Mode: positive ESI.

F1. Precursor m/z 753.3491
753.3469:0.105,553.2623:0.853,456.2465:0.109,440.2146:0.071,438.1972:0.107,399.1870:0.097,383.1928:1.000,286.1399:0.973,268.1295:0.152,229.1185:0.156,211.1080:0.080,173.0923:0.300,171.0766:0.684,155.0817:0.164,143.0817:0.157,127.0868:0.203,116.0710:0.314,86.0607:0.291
By mass alone: 173.0923 C7H13N2O3+, 171.0766 C7H11N2O3+, 155.0817 C7H11N2O2+, 143.0817 C6H11N2O2+, 127.0868 C6H11N2O+, 116.0710 C5H10NO2+, 86.0607 C4H8NO+. Retention 128 s.

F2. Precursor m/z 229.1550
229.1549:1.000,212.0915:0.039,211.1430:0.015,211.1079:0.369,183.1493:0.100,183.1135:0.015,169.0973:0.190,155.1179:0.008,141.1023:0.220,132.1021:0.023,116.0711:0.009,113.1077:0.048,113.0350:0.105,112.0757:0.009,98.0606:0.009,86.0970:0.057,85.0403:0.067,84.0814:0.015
The ion is C11H21N2O3+. Possibly formed in the source. Estimated probability 0.98. Retention 134 s.
Fragment ions: 85.0403 C3H5N2O+ (loss of C8H16O2) | 86.0970 C5H12N+ (loss of C6H9NO3) | 113.0350 C4H5N2O2+ (loss of C7H16O) | 113.1077 C6H13N2+ (loss of C5H8O3) | 132.1021 C6H14NO2+ (loss of C5H7NO) | 141.1023 C7H13N2O+ (loss of C4H8O2) | 169.0973 C8H13N2O2+ (loss of C3H8O) | 183.1135 C9H15N2O2+ (loss of C2H6O) | 183.1493 C10H19N2O+ (loss of CH2O2) | 229.1549 C11H21N2O3+ precursor

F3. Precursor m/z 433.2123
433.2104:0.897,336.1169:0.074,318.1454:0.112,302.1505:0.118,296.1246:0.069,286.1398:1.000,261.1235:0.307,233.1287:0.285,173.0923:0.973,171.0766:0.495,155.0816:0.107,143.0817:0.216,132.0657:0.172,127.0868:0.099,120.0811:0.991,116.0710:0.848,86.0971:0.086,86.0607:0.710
By mass alone: 173.0923 C7H13N2O3+, 171.0766 C7H11N2O3+, 143.0817 C6H11N2O2+, 132.0657 C5H10NO3+, 127.0868 C6H11N2O+, 120.0811 C8H10N+, 116.0710 C5H10NO2+, 86.0971 C5H12N+, 86.0607 C4H8NO+. Ranked ion formulas (unconfirmed): C18H33N4O6S+, score 0.21. Retention 126 s.

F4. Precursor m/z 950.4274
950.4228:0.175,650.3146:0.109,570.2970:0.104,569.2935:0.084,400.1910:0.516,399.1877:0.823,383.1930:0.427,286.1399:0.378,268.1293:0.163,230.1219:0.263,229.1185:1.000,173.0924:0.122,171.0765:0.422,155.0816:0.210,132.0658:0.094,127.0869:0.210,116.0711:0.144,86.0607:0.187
By mass alone: 173.0924 C7H13N2O3+, 171.0765 C7H11N2O3+, 132.0658 C5H10NO3+, 127.0869 C6H11N2O+, 116.0711 C5H10NO2+, 86.0607 C4H8NO+. Retention 128 s.

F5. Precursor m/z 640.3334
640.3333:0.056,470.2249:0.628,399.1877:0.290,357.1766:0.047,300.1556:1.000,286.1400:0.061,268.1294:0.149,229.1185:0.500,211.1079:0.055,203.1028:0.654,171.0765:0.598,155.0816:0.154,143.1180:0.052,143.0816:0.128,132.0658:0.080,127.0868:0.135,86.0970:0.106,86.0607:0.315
Tentative composition C28H46N7O10+. Estimated probability 0.58. Retention 136 s.
Fragment ions: 86.0607 C4H8NO+ | 86.0970 C5H12N+ | 127.0868 C6H11N2O+ | 132.0658 C5H10NO3+ | 143.0816 C6H11N2O2+ | 143.1180 C7H15N2O+ | 155.0816 C7H11N2O2+ | 171.0765 C7H11N2O3+ | 203.1028 C8H15N2O4+ | 211.1079 C10H15N2O3+ | 229.1185 C10H17N2O4+ | 268.1294 C12H18N3O4+ | 286.1400 C12H20N3O5+ | 300.1556 C13H22N3O5+ | 399.1877 C17H27N4O7+ | 470.2249 C20H32N5O8+ (loss of C8H14N2O2) | 640.3333 C28H46N7O10+ precursor

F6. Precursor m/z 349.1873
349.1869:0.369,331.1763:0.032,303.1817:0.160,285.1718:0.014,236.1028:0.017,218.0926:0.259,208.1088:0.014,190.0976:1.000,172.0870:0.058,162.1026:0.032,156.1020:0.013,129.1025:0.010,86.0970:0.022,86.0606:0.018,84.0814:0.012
Tentative composition C17H25N4O4+. Class: Carboxylic acids and derivatives. Estimated probability 0.71. Retention 136 s.
Fragment ions: 172.0870 C10H10N3+ (loss of C7H15NO4) | 190.0976 C10H12N3O+ (loss of C7H13NO3) | 218.0926 C11H12N3O2+ (loss of C6H13NO2) | 303.1817 C16H23N4O2+ (loss of CH2O2) | 349.1869 C17H25N4O4+ precursor

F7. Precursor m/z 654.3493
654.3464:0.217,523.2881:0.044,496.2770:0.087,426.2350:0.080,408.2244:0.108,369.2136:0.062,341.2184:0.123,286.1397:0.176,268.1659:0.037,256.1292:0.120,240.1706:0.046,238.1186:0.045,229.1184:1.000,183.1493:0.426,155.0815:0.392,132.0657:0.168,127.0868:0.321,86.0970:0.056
Likely formula C29H47N7O10 ([M+H]+, ion C29H48N7O10+). Estimated probability 0.82. Retention 135 s.
Fragment ions: 86.0970 C5H12N+ | 127.0868 C6H11N2O+ | 132.0657 C5H10NO3+ | 155.0815 C7H11N2O2+ | 183.1493 C10H19N2O+ | 229.1184 C10H17N2O4+ | 238.1186 C11H16N3O3+ | 240.1706 C12H22N3O2+ | 256.1292 C11H18N3O4+ | 286.1397 C12H20N3O5+ | 496.2770 C23H38N5O7+ (loss of C6H10N2O3) | 523.2881 C24H39N6O7+ (loss of C5H9NO3) | 654.3464 C29H48N7O10+ precursor

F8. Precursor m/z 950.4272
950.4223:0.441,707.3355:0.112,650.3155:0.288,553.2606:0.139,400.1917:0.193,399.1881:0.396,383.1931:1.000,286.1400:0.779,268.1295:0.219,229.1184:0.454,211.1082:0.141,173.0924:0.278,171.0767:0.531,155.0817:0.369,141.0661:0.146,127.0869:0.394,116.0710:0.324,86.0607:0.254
By mass alone: 173.0924 C7H13N2O3+, 171.0767 C7H11N2O3+, 155.0817 C7H11N2O2+, 141.0661 C6H9N2O2+, 127.0869 C6H11N2O+, 116.0710 C5H10NO2+, 86.0607 C4H8NO+. Retention 131 s.

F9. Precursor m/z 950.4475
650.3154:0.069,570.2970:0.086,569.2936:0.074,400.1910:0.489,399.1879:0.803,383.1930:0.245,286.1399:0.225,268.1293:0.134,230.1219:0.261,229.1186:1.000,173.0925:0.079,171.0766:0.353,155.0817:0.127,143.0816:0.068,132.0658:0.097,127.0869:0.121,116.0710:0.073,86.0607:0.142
By mass alone: 173.0925 C7H13N2O3+, 171.0766 C7H11N2O3+, 155.0817 C7H11N2O2+, 143.0816 C6H11N2O2+, 132.0658 C5H10NO3+, 127.0869 C6H11N2O+, 116.0710 C5H10NO2+, 86.0607 C4H8NO+. Retention 127 s.

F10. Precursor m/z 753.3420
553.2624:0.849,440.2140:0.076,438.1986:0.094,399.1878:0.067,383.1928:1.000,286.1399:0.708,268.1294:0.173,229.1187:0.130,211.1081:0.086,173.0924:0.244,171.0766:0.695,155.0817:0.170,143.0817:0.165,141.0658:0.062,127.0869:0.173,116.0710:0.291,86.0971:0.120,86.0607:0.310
Tentative composition C32H49N8O13+. Estimated probability 0.54. Retention 130 s.
Fragment ions: 86.0607 C4H8NO+ | 86.0971 C5H12N+ | 116.0710 C5H10NO2+ | 127.0869 C6H11N2O+ | 141.0658 C6H9N2O2+ | 143.0817 C6H11N2O2+ | 155.0817 C7H11N2O2+ | 171.0766 C7H11N2O3+ | 173.0924 C7H13N2O3+ | 211.1081 C10H15N2O3+ | 229.1187 C10H17N2O4+ | 268.1294 C12H18N3O4+ | 286.1399 C12H20N3O5+

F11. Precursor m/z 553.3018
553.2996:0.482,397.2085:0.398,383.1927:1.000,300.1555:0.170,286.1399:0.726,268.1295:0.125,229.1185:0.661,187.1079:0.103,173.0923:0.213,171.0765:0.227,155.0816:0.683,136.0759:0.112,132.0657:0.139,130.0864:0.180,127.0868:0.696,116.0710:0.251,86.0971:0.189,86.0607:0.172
Likely formula C25H40N6O8 ([M+H]+, ion C25H41N6O8+). Estimated probability 0.79. Retention 135 s.
Fragment ions: 86.0607 C4H8NO+ | 86.0971 C5H12N+ | 116.0710 C5H10NO2+ | 127.0868 C6H11N2O+ | 130.0864 C6H12NO2+ | 132.0657 C5H10NO3+ | 136.0759 C8H10NO+ | 155.0816 C7H11N2O2+ | 171.0765 C7H11N2O3+ | 173.0923 C7H13N2O3+ | 187.1079 C8H15N2O3+ | 229.1185 C10H17N2O4+ | 268.1295 C12H18N3O4+ | 286.1399 C12H20N3O5+ | 300.1555 C13H22N3O5+ | 383.1927 C17H27N4O6+ (loss of C8H14N2O2) | 397.2085 C18H29N4O6+ (loss of C7H12N2O2) | 553.2996 C25H41N6O8+ precursor

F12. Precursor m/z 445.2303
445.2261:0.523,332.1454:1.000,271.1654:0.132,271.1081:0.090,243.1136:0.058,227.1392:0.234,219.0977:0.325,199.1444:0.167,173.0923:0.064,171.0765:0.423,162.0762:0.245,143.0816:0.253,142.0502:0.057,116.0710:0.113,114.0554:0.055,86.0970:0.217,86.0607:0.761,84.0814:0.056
By mass alone: 173.0923 C7H13N2O3+, 171.0765 C7H11N2O3+, 143.0816 C6H11N2O2+, 142.0502 C6H8NO3+, 116.0710 C5H10NO2+, 114.0554 C5H8NO2+, 86.0970 C5H12N+, 86.0607 C4H8NO+, 84.0814 C5H10N+. Ranked ion formulas (unconfirmed): C19H33N4O8+, score 0.48. Retention 124 s.

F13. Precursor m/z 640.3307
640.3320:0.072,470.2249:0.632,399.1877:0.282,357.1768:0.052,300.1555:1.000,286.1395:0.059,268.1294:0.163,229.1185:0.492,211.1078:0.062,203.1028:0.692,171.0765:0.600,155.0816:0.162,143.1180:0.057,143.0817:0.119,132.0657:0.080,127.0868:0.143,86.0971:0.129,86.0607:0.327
Tentative composition C28H46N7O10+. Estimated probability 0.58. Retention 134 s.
Fragment ions: 86.0607 C4H8NO+ | 86.0971 C5H12N+ | 127.0868 C6H11N2O+ | 132.0657 C5H10NO3+ | 143.0817 C6H11N2O2+ | 143.1180 C7H15N2O+ | 155.0816 C7H11N2O2+ | 171.0765 C7H11N2O3+ | 203.1028 C8H15N2O4+ | 211.1078 C10H15N2O3+ | 229.1185 C10H17N2O4+ | 268.1294 C12H18N3O4+ | 286.1395 C12H20N3O5+ | 300.1555 C13H22N3O5+ | 399.1877 C17H27N4O7+ | 470.2249 C20H32N5O8+ (loss of C8H14N2O2) | 640.3320 C28H46N7O10+ precursor

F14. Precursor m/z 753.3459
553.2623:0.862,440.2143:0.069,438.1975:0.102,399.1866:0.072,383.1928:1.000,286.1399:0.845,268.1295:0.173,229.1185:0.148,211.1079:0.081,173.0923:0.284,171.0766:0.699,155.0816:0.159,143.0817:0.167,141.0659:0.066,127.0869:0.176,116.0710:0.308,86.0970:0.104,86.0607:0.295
Tentative composition C32H49N8O13+. Estimated probability 0.54. Retention 129 s.
Fragment ions: 86.0607 C4H8NO+ | 86.0970 C5H12N+ | 116.0710 C5H10NO2+ | 127.0869 C6H11N2O+ | 141.0659 C6H9N2O2+ | 143.0817 C6H11N2O2+ | 155.0816 C7H11N2O2+ | 171.0766 C7H11N2O3+ | 173.0923 C7H13N2O3+ | 211.1079 C10H15N2O3+ | 229.1185 C10H17N2O4+ | 268.1295 C12H18N3O4+ | 286.1399 C12H20N3O5+

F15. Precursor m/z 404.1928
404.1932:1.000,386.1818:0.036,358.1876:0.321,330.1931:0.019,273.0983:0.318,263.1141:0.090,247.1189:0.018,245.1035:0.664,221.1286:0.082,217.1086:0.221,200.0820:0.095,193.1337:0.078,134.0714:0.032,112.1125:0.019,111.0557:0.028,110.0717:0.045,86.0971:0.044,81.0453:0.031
Tentative composition C19H26N5O5+. Estimated probability 0.61. Retention 134 s.
Fragment ions: 81.0453 C4H5N2+ | 86.0971 C5H12N+ | 110.0717 C5H8N3+ | 111.0557 C5H7N2O+ | 134.0714 C7H8N3+ | 193.1337 C11H17N2O+ | 200.0820 C11H10N3O+ | 217.1086 C11H13N4O+ (loss of C8H13NO4) | 221.1286 C12H17N2O2+ (loss of C7H9N3O3) | 245.1035 C12H13N4O2+ (loss of C7H13NO3) | 263.1141 C12H15N4O3+ (loss of C7H11NO2) | 273.0983 C13H13N4O3+ (loss of C6H13NO2) | 358.1876 C18H24N5O3+ (loss of CH2O2) | 386.1818 C19H24N5O4+ (loss of H2O) | 404.1932 C19H26N5O5+ precursor

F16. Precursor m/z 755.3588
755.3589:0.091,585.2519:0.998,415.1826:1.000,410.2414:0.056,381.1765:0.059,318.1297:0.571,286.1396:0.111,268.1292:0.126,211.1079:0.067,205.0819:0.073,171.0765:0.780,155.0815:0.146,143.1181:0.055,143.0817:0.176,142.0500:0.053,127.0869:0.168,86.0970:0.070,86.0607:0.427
By mass alone: 171.0765 C7H11N2O3+, 143.1181 C7H15N2O+, 143.0817 C6H11N2O2+, 142.0500 C6H8NO3+, 127.0869 C6H11N2O+, 86.0970 C5H12N+, 86.0607 C4H8NO+. Retention 133 s.

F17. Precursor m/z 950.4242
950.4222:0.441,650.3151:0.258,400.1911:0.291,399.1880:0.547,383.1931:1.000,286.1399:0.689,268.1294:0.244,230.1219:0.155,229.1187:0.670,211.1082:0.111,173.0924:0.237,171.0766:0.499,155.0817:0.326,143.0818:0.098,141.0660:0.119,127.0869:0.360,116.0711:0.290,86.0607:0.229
By mass alone: 173.0924 C7H13N2O3+, 171.0766 C7H11N2O3+, 155.0817 C7H11N2O2+, 143.0818 C6H11N2O2+, 141.0660 C6H9N2O2+, 127.0869 C6H11N2O+, 116.0711 C5H10NO2+, 86.0607 C4H8NO+. Retention 130 s.

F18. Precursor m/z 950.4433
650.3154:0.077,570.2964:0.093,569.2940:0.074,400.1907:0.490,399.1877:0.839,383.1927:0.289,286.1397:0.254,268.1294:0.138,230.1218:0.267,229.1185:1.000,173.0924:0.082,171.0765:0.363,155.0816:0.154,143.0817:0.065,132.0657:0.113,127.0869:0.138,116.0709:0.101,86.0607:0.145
By mass alone: 173.0924 C7H13N2O3+, 171.0765 C7H11N2O3+, 155.0816 C7H11N2O2+, 143.0817 C6H11N2O2+, 132.0657 C5H10NO3+, 127.0869 C6H11N2O+, 116.0709 C5H10NO2+, 86.0607 C4H8NO+. Retention 127 s.

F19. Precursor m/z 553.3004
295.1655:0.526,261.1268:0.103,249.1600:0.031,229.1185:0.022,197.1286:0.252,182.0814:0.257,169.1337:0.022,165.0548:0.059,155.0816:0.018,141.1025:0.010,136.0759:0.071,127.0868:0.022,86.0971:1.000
Tentative composition C25H41N6O8+. This scan alone may not settle the call. Estimated probability 0.77. Retention 130 s.
Fragment ions: 86.0971 C5H12N+ | 136.0759 C8H10NO+ | 165.0548 C9H9O3+ | 182.0814 C9H12NO3+ | 197.1286 C10H17N2O2+ | 295.1655 C15H23N2O4+

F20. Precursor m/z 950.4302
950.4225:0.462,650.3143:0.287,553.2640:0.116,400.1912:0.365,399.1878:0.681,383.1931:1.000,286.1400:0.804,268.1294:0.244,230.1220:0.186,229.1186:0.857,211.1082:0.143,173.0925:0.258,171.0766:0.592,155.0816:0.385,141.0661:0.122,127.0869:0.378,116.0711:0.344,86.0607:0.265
By mass alone: 173.0925 C7H13N2O3+, 171.0766 C7H11N2O3+, 155.0816 C7H11N2O2+, 141.0661 C6H9N2O2+, 127.0869 C6H11N2O+, 116.0711 C5H10NO2+, 86.0607 C4H8NO+. Retention 130 s.

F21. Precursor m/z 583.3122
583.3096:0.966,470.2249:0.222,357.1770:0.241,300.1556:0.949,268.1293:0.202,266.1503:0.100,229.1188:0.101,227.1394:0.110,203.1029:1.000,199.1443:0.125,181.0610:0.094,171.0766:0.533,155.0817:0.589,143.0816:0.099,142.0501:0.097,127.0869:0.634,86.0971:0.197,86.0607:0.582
By mass alone: 171.0766 C7H11N2O3+, 155.0817 C7H11N2O2+, 143.0816 C6H11N2O2+, 142.0501 C6H8NO3+, 127.0869 C6H11N2O+, 86.0971 C5H12N+, 86.0607 C4H8NO+. Retention 125 s.

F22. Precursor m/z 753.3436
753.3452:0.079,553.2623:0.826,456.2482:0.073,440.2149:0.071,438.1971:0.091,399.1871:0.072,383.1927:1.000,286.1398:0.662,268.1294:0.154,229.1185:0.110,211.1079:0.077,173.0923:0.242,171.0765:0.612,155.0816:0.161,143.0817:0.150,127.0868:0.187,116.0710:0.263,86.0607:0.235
Tentative composition C32H49N8O13+. Estimated probability 0.54. Retention 125 s.
Fragment ions: 86.0607 C4H8NO+ | 116.0710 C5H10NO2+ | 127.0868 C6H11N2O+ | 143.0817 C6H11N2O2+ | 155.0816 C7H11N2O2+ | 171.0765 C7H11N2O3+ | 173.0923 C7H13N2O3+ | 211.1079 C10H15N2O3+ | 229.1185 C10H17N2O4+ | 268.1294 C12H18N3O4+ | 286.1398 C12H20N3O5+ | 753.3452 C32H49N8O13+ precursor

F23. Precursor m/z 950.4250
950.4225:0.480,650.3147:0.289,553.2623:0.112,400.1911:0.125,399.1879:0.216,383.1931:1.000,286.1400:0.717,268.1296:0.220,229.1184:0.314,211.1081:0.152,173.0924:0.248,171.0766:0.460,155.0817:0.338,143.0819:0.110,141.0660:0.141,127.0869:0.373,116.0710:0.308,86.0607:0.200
By mass alone: 173.0924 C7H13N2O3+, 171.0766 C7H11N2O3+, 155.0817 C7H11N2O2+, 143.0819 C6H11N2O2+, 141.0660 C6H9N2O2+, 127.0869 C6H11N2O+, 116.0710 C5H10NO2+, 86.0607 C4H8NO+. Retention 131 s.

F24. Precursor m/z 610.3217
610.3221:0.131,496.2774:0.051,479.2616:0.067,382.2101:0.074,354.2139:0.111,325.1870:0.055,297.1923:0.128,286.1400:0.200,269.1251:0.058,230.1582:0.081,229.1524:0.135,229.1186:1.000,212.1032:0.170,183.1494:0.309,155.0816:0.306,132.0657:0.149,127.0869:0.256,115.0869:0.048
Likely formula C27H43N7O9 ([M+H]+, ion C27H44N7O9+). Estimated probability 0.83. Retention 125 s.
Fragment ions: 115.0869 C5H11N2O+ | 127.0869 C6H11N2O+ | 132.0657 C5H10NO3+ | 155.0816 C7H11N2O2+ | 183.1494 C10H19N2O+ | 212.1032 C9H14N3O3+ | 229.1186 C10H17N2O4+ | 269.1251 C11H17N4O4+ | 286.1400 C12H20N3O5+ | 382.2101 C17H28N5O5+ | 479.2616 C22H35N6O6+ (loss of C5H9NO3) | 496.2774 C23H38N5O7+ (loss of C4H6N2O2) | 610.3221 C27H44N7O9+ precursor

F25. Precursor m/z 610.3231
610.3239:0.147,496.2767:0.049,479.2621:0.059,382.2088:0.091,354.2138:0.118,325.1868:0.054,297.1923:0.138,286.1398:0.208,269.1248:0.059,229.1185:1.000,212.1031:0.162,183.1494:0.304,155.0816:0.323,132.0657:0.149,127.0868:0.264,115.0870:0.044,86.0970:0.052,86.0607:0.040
Likely formula C27H43N7O9 ([M+H]+, ion C27H44N7O9+). Estimated probability 0.83. Retention 136 s.
Fragment ions: 86.0607 C4H8NO+ | 86.0970 C5H12N+ | 115.0870 C5H11N2O+ | 127.0868 C6H11N2O+ | 132.0657 C5H10NO3+ | 155.0816 C7H11N2O2+ | 183.1494 C10H19N2O+ | 212.1031 C9H14N3O3+ | 229.1185 C10H17N2O4+ | 286.1398 C12H20N3O5+ | 479.2621 C22H35N6O6+ (loss of C5H9NO3) | 496.2767 C23H38N5O7+ (loss of C4H6N2O2) | 610.3239 C27H44N7O9+ precursor

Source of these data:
Source: Alteromonas
Instrument: Q Exactive
Sample metadata: extract: PPL SPE, acidified to pH 2; medium: iron-supplemented medium; genotype: wild type
Title: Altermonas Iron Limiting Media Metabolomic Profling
